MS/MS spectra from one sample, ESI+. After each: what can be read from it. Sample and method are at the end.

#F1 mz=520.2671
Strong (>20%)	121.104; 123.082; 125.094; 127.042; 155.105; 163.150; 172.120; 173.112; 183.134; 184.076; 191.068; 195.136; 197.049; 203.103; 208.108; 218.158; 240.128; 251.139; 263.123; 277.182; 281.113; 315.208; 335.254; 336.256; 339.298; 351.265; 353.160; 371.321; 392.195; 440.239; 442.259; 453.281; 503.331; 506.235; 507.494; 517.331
Small ions: 163.150 C12H19+, 123.082 C8H11O+. RT = 5.3 min

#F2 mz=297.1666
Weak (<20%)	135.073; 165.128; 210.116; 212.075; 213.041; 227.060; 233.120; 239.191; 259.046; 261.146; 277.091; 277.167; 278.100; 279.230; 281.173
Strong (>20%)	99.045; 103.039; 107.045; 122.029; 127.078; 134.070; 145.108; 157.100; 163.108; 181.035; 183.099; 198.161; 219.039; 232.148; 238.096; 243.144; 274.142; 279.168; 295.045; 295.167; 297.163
Mass differences fit 2 H2O to 261.146. Small ions: 103.039 C4H7O3+. RT = 3.2 min

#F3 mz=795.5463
Weak (<20%)	89.064; 143.095; 221.118 [C13H17O3+]; 223.092; 256.035; 259.168; 261.111; 291.267; 307.201; 308.071; 313.157; 321.097; 338.132; 365.241; 369.256; 383.239; 394.292; 417.040; 453.223; 459.306; 497.339; 501.362; 532.483; 545.348 [C25H53O12+]; 552.782; 559.338 [C25H51O13+]; 575.810; 649.310; 659.458 [C32H67O13+]; 673.390; 678.252; 708.650; 717.366; 757.500; 793.516
Strong (>20%)	795.541 [precursor]
Tentatively CC(O)COC(C)COC(C)COC(C)COC(C)COC(C)COC(C)COC(C)COC(C)COC(C)COC(C)COC(C)COC(C)CO (C39H80O14, [M+Na]+). A better scan would help confirm this. Estimated probability 0.54. RT = 6.9 min.
Possible structures for C39H80O14 [M+Na]+ (probability): CC(O)COC(C)COC(C)COC(C)COC(C)COC(C)COC(C)COC(C)COC(C)COC(C)COC(C)COC(C)COC(C)CO, p=54%; not listed, p=46%

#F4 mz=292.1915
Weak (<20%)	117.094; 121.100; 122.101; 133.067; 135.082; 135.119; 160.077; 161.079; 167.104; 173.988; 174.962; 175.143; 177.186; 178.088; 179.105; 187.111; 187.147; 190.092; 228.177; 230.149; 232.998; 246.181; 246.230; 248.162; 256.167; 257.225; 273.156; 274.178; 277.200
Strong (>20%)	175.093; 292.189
Ion formula probably C17H26NO3+. RT = 5.5 min

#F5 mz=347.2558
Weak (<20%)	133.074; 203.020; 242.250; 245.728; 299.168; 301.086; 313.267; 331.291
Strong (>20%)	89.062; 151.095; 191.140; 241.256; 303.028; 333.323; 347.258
Mass differences fit H2S to 313.267. Small ions: 89.062 C4H9O2+. Commonly read as 89.062 (polyethylene glycol unit), though other structures fit. RT = 7.1 min

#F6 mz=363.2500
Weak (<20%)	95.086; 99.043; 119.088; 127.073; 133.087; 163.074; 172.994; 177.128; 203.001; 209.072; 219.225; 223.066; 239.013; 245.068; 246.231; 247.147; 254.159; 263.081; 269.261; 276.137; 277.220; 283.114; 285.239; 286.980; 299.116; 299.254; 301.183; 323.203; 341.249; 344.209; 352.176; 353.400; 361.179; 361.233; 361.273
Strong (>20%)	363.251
Ion formula probably C22H35O4+. This spectrum alone may not be enough to confirm it. RT = 6.5 min

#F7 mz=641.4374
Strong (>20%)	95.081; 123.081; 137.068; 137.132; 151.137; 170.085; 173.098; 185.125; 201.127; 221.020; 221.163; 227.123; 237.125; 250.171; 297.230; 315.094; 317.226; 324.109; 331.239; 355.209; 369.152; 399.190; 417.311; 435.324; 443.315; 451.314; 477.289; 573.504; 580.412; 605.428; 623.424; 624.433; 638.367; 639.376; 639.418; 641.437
Ranked ion formulas (unconfirmed): C34H61N2O9+ 0.16. Mass differences fit H2O to 623.424. RT = 6.0 min

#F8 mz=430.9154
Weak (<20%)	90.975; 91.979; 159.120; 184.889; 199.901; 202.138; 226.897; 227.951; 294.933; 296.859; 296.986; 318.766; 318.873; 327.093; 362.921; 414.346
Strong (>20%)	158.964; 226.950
Reads as inorganic or metal-containing ion. Estimated probability 0.80. RT = 10.0 min

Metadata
Source: Homo sapiens
Instrument: maXis
Method: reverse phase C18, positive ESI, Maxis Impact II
Clinical group: healthy
Time: Week 8
Material: skin swab, armpit
Study: Lululemon clothes study
Repository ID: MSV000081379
